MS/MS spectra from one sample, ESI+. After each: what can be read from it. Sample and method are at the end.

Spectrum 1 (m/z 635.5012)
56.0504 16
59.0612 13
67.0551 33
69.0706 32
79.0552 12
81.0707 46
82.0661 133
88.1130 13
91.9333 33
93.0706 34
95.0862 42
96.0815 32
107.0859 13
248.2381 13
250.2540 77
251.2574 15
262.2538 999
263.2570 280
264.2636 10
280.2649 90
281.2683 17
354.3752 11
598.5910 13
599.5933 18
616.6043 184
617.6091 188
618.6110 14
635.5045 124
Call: Composition C37H72KO5+; not identified further. This ion alone may not settle the call. Much of the strong signal is not assigned to this ion. Observed at 14.4 min.

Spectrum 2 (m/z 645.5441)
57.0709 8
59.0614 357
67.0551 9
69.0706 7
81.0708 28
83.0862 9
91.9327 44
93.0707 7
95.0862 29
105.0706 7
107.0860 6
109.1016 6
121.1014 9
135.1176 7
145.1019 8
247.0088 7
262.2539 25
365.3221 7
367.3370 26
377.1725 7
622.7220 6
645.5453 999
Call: Best ion formula, uncertain: C39H74NaO5+. Observed at 14.4 min.

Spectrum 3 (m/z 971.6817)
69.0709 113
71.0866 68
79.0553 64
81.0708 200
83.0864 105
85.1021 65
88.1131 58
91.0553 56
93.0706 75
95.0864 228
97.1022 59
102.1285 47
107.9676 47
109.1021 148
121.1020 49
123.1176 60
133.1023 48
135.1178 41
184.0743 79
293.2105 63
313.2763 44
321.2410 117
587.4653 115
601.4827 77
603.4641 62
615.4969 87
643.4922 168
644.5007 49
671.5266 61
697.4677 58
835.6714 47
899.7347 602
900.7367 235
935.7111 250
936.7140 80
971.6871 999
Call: Losses from the precursor: HCl to 935.7111. Small ions: 135.1178 C10H15+, 133.1023 C10H13+, 123.1176 C9H15+, 121.1020 C9H13+, 109.1021 C8H13+, 102.1285 C6H16N+, 97.1022 C7H13+, 95.0864 C7H11+, 93.0706 C7H9+, 91.0553 C7H7+, 88.1131 C5H14N+, 85.1021 C6H13+, 83.0864 C6H11+, 81.0708 C6H9+, 79.0553 C6H7+, 71.0866 C5H11+, 69.0709 C5H9+. Observed at 14.4 min.

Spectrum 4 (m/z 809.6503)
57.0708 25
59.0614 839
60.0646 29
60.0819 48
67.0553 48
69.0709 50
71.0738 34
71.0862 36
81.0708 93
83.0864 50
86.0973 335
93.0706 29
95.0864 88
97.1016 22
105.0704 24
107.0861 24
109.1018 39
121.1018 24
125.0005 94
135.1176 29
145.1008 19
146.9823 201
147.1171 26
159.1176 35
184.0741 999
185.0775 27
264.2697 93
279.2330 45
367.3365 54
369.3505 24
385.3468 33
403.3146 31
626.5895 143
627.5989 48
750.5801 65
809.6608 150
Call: Best ion formula, uncertain: C45H91N2NaO6P+. Observed at 14.5 min.
Annotated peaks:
  809.6608 precursor
  750.5801 C42H82NNaO6P+ (C3H9N lost)
  95.0864 C7H11+
  86.0973 C5H12N+
  83.0864 C6H11+
  81.0708 C6H9+
  69.0709 C5H9+
  67.0553 C5H7+
  60.0819 C3H10N+
  59.0614 C2H7N2+

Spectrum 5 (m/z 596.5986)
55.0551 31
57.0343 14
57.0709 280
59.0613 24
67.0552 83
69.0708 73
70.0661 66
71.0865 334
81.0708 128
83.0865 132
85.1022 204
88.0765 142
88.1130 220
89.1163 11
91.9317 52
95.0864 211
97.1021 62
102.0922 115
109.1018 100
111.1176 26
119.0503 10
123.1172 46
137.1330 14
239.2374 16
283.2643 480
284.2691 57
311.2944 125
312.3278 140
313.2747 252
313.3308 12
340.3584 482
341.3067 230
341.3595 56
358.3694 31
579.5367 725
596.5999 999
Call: Best ion formula, uncertain: C38H78NO3+. This scan alone may not settle the call. Observed at 14.5 min.
Annotated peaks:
  596.5999 precursor
  358.3694 C22H48NO2+
  341.3067 C21H41O3+
  340.3584 C22H46NO+
  313.2747 C19H37O3+
  312.3278 C20H42NO+
  311.2944 C20H39O2+
  283.2643 C18H35O2+
  123.1172 C9H15+
  109.1018 C8H13+
  102.0922 C5H12NO+
  97.1021 C7H13+
  95.0864 C7H11+
  88.1130 C5H14N+
  88.0765 C4H10NO+
  85.1022 C6H13+
  83.0865 C6H11+
  81.0708 C6H9+
  71.0865 C5H11+
  70.0661 C4H8N+
  69.0708 C5H9+
  67.0552 C5H7+
  57.0709 C4H9+
  55.0551 C4H7+
Chance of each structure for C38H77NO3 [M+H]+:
  N-dotriacontyl-5,6-dihydroxyhexanamide, CCCCCCCCCCCCCCCCCCCCCCCCCCCCCCCCNC(=O)CCCC(O)CO 5%
  N-(16,18-dihydroxyoctadecyl)icosanamide, CCCCCCCCCCCCCCCCCCCC(=O)NCCCCCCCCCCCCCCCC(O)CCO 5%
  something else 90%

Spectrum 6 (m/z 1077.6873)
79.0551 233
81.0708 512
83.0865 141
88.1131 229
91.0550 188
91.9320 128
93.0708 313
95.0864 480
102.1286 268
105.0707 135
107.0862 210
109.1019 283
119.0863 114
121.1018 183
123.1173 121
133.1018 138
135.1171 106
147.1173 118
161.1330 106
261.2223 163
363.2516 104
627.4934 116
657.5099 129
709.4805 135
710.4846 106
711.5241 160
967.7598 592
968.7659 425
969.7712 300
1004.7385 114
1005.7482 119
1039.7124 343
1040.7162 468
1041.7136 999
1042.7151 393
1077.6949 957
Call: Losses from the precursor: HCl to 1041.7136. Small ions: 133.1018 C10H13+, 123.1173 C9H15+, 121.1018 C9H13+, 119.0863 C9H11+, 109.1019 C8H13+, 107.0862 C8H11+, 105.0707 C8H9+, 102.1286 C6H16N+, 95.0864 C7H11+, 93.0708 C7H9+, 91.0550 C7H7+, 88.1131 C5H14N+, 83.0865 C6H11+, 81.0708 C6H9+, 79.0551 C6H7+. Possible markers: 91.0550 (benzyl or tropylium). Observed at 14.5 min.

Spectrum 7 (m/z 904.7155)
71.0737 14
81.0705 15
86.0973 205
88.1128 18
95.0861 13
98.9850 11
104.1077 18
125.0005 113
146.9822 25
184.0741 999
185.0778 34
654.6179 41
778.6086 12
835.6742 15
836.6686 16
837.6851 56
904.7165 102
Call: Ion C54H99NO7P+, likely [M+H]+ of C54H98NO7P; structure open. Observed at 14.5 min.
Annotated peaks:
  904.7165 precursor
  837.6851 C50H94O7P+ (C4H5N lost)
  125.0005 C2H6O4P+
  86.0973 C5H12N+

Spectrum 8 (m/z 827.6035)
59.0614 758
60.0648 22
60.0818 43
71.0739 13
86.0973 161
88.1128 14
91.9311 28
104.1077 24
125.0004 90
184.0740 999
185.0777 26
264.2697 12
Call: Small ions: 86.0973 C5H12N+, 59.0614 C2H7N2+. Observed at 14.5 min.

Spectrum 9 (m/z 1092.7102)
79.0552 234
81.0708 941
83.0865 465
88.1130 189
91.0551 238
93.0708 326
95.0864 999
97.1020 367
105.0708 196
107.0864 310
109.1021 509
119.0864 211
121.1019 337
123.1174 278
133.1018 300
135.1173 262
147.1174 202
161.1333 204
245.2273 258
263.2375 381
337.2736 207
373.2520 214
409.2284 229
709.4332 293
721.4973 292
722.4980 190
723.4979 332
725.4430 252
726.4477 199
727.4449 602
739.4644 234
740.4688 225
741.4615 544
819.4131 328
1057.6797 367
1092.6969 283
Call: Losses from the precursor: H2O + NH3 to 1057.6797. Small ions: 161.1333 C12H17+, 147.1174 C11H15+, 135.1173 C10H15+, 133.1018 C10H13+, 123.1174 C9H15+, 121.1019 C9H13+, 119.0864 C9H11+, 109.1021 C8H13+, 107.0864 C8H11+, 105.0708 C8H9+, 97.1020 C7H13+, 95.0864 C7H11+, 93.0708 C7H9+, 91.0551 C7H7+, 88.1130 C5H14N+, 83.0865 C6H11+, 81.0708 C6H9+, 79.0552 C6H7+. Possible markers: 91.0551 (benzyl or tropylium). Observed at 14.5 min.

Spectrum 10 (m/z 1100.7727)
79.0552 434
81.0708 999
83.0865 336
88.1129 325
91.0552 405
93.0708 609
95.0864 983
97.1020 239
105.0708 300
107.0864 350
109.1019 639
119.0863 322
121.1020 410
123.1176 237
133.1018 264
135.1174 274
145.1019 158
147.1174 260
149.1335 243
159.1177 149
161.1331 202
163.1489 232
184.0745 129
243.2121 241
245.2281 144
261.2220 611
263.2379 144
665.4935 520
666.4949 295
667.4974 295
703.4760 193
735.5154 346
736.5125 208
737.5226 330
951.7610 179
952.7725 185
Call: Small ions: 163.1489 C12H19+, 161.1331 C12H17+, 159.1177 C12H15+, 149.1335 C11H17+, 145.1019 C11H13+, 135.1174 C10H15+, 133.1018 C10H13+, 123.1176 C9H15+, 121.1020 C9H13+, 119.0863 C9H11+, 109.1019 C8H13+, 107.0864 C8H11+, 105.0708 C8H9+, 97.1020 C7H13+, 95.0864 C7H11+, 93.0708 C7H9+, 91.0552 C7H7+, 88.1129 C5H14N+, 83.0865 C6H11+, 81.0708 C6H9+, 79.0552 C6H7+. Possible markers: 91.0552 (benzyl or tropylium). Observed at 14.5 min.

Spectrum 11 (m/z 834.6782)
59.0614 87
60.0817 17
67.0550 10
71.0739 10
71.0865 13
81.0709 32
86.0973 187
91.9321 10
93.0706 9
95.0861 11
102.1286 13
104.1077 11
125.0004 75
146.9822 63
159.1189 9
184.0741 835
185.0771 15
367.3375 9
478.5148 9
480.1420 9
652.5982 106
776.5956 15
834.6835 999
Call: Small ions: 86.0973 C5H12N+, 59.0614 C2H7N2+. Observed at 14.5 min.

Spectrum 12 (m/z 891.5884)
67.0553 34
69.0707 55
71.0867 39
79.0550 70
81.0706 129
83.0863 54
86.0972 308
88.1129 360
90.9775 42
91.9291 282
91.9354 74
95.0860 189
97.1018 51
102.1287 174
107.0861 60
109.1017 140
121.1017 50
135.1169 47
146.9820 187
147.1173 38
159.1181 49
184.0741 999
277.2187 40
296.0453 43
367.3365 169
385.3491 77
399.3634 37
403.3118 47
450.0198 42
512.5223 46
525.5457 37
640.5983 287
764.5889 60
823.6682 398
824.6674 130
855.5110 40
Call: Small ions: 109.1017 C8H13+, 107.0861 C8H11+, 102.1287 C6H16N+, 97.1018 C7H13+, 95.0860 C7H11+, 88.1129 C5H14N+, 86.0972 C5H12N+, 83.0863 C6H11+, 81.0706 C6H9+, 79.0550 C6H7+, 69.0707 C5H9+. Observed at 14.5 min.

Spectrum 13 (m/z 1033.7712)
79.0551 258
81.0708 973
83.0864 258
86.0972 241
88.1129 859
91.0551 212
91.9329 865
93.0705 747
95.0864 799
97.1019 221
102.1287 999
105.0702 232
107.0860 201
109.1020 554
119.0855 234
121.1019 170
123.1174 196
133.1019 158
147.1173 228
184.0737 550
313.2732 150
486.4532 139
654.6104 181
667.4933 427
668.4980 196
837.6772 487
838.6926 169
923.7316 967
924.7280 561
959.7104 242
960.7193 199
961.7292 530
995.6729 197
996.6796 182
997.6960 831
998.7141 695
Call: Small ions: 133.1019 C10H13+, 123.1174 C9H15+, 121.1019 C9H13+, 109.1020 C8H13+, 107.0860 C8H11+, 105.0702 C8H9+, 102.1287 C6H16N+, 97.1019 C7H13+, 95.0864 C7H11+, 93.0705 C7H9+, 91.0551 C7H7+, 88.1129 C5H14N+, 86.0972 C5H12N+, 83.0864 C6H11+, 81.0708 C6H9+, 79.0551 C6H7+. Possible markers: 91.0551 (benzyl or tropylium). Observed at 14.5 min.

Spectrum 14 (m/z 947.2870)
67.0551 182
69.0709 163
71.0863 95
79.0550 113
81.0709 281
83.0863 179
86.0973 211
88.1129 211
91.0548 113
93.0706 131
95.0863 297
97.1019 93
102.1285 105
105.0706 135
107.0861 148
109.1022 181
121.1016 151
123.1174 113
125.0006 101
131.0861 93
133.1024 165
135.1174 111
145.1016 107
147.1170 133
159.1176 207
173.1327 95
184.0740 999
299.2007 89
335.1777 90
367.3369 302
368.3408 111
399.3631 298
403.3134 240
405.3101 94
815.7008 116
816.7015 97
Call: Small ions: 159.1176 C12H15+, 135.1174 C10H15+, 133.1024 C10H13+, 131.0861 C10H11+, 123.1174 C9H15+, 121.1016 C9H13+, 109.1022 C8H13+, 107.0861 C8H11+, 105.0706 C8H9+, 102.1285 C6H16N+, 97.1019 C7H13+, 95.0863 C7H11+, 93.0706 C7H9+, 91.0548 C7H7+, 88.1129 C5H14N+, 86.0973 C5H12N+, 83.0863 C6H11+, 81.0709 C6H9+, 79.0550 C6H7+, 71.0863 C5H11+, 69.0709 C5H9+, 67.0551 C5H7+. Observed at 14.5 min.

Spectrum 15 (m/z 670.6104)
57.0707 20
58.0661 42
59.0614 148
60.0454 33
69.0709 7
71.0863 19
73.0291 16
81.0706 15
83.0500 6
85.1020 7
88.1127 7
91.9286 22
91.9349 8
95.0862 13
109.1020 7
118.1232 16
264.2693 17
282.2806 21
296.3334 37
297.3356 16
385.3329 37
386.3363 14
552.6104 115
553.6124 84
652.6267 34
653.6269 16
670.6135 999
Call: Composition C42H81NNaO3+; not identified further. Class: Sphingolipids. This ion alone may not settle the call. Observed at 14.5 min.
Annotated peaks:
  670.6135 precursor
  552.6104 C37H78NO+
  296.3334 C20H42N+
  282.2806 C18H36NO+
  118.1232 C6H16NO+
  109.1020 C8H13+
  95.0862 C7H11+
  88.1127 C5H14N+
  85.1020 C6H13+
  83.0500 C5H7O+
  81.0706 C6H9+
  73.0291 C3H5O2+
  71.0863 C5H11+
  69.0709 C5H9+
  60.0454 C2H6NO+
  58.0661 C3H8N+
  57.0707 C4H9+

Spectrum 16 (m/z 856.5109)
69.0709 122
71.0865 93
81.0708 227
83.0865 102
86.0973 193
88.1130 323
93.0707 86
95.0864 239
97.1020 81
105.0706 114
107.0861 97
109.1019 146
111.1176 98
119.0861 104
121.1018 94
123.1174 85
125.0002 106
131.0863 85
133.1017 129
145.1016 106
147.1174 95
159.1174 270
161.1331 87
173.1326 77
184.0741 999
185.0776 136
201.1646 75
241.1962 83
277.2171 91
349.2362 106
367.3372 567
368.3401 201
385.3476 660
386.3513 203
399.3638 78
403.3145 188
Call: Small ions: 147.1174 C11H15+, 133.1017 C10H13+, 131.0863 C10H11+, 123.1174 C9H15+, 121.1018 C9H13+, 119.0861 C9H11+, 111.1176 C8H15+, 109.1019 C8H13+, 107.0861 C8H11+, 105.0706 C8H9+, 97.1020 C7H13+, 95.0864 C7H11+, 93.0707 C7H9+, 88.1130 C5H14N+, 86.0973 C5H12N+, 83.0865 C6H11+, 81.0708 C6H9+, 71.0865 C5H11+, 69.0709 C5H9+. Observed at 14.5 min.

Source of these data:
Instrument: Q-Exactive
Preparation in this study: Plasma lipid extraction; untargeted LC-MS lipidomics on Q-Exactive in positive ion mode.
Sample: run type: pooled QC
Title: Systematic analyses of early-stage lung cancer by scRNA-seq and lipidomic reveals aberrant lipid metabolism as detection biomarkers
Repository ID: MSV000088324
